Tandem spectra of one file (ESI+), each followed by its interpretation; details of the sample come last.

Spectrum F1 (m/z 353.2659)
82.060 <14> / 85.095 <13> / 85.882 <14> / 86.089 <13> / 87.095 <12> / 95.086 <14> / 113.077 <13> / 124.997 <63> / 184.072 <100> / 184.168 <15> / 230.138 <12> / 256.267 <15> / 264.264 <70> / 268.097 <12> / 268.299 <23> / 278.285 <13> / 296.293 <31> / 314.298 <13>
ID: By mass alone: 95.086 C7H11+. It comes off at 8.4 min.

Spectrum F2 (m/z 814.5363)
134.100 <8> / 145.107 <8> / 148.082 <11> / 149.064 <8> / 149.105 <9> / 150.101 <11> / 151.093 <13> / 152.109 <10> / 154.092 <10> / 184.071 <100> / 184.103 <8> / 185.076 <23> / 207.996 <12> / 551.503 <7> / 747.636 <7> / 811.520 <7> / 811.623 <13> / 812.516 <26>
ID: Tentative composition C40H82NO11P2+. It comes off at 13.1 min.

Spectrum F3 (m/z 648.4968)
104.102 <15> / 121.098 <16> / 121.116 <15> / 198.952 <17> / 207.146 <16> / 229.217 <16> = C14H29O2+ / 239.119 <15> / 264.267 <20> = C18H34N+ / 265.275 <16> / 266.280 <22> / 285.240 <100> = C17H33O3+ / 286.247 <31> / 311.254 <32> / 353.302 <15> = C22H41O3+ / 364.258 <17> = C18H39NO4P+ / 509.467 <19> / 509.483 <20> / 646.423 <19>
ID: Tentative composition C35H71NO7P+. Likely class: Glycerophospholipids. (p = 0.74). It comes off at 9.1 min.

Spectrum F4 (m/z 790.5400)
87.042 <20> / 95.083 <18> / 120.960 <26> / 124.085 <67> / 164.004 <49> / 184.072 <100> / 258.149 <23> = C16H20NO2+ / 348.148 <57> / 476.316 <17> = C24H47NO6P+ / 627.528 <34> / 630.532 <18> / 649.515 <37> / 650.518 <32> / 747.497 <20> = C43H72O8P+ loss of C2H5N / 786.584 <20> / 787.612 <27> / 788.609 <48> / 790.542 <72> = C45H77NO8P+ (precursor)
ID: Tentative composition C45H77NO8P+. A better scan would help confirm this. (p = 0.72). It comes off at 12.9 min.

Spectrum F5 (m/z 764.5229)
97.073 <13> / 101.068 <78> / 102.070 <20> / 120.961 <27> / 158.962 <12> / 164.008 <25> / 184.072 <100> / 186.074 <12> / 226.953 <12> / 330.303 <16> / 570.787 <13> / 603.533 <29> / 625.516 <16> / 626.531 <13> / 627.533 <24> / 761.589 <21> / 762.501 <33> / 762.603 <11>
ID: Tentative composition C43H75NO8P+. It comes off at 12.9 min.

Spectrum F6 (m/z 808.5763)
119.080 <9> / 125.089 <8> / 133.084 <9> / 145.960 <10> = CH2NNaO4P+ / 146.978 <16> / 169.186 <8> / 173.118 <10> / 184.070 <100> / 207.994 <9> / 253.068 <14> / 624.515 <16> / 625.503 <13> / 749.510 <16> = C41H75NaO8P+ loss of C3H9N / 751.513 <13> / 752.511 <10> = C40H76NNaO8P+ loss of C4H8 / 755.754 <10> / 806.556 <11> / 808.579 <25> = C44H84NNaO8P+ (precursor)
ID: Tentative composition C44H84NNaO8P+. A better scan would help confirm this. (p = 0.66). It comes off at 12.8 min.

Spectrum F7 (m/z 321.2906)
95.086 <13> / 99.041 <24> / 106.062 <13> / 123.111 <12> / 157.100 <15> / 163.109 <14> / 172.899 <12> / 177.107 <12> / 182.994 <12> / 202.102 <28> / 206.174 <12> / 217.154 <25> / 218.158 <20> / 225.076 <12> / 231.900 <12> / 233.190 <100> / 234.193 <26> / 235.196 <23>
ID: By mass alone: 95.086 C7H11+. It comes off at 4.3 min.

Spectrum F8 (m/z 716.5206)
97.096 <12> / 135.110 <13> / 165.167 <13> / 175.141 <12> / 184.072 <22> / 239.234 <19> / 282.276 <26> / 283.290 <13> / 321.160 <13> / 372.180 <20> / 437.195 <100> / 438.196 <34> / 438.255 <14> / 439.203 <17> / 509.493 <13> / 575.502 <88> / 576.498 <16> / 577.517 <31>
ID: Tentative composition C39H75NO8P+. It comes off at 6.5 min.

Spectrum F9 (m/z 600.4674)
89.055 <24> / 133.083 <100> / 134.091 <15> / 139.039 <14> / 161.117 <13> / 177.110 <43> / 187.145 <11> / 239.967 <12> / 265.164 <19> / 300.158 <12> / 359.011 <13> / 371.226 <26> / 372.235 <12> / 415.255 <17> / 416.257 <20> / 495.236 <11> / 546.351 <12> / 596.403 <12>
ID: Ion formula C30H66NO10+; adduct and structure open. Much of the strong signal is not assigned to this ion. It comes off at 7.4 min.

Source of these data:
Organism listed for the study: Homo sapiens
Instrument: maXis
Preparation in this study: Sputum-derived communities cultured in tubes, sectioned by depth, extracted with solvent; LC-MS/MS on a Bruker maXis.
Treatment: untreated
Material: sputum culture section
Project: 3D WinCF Tubes
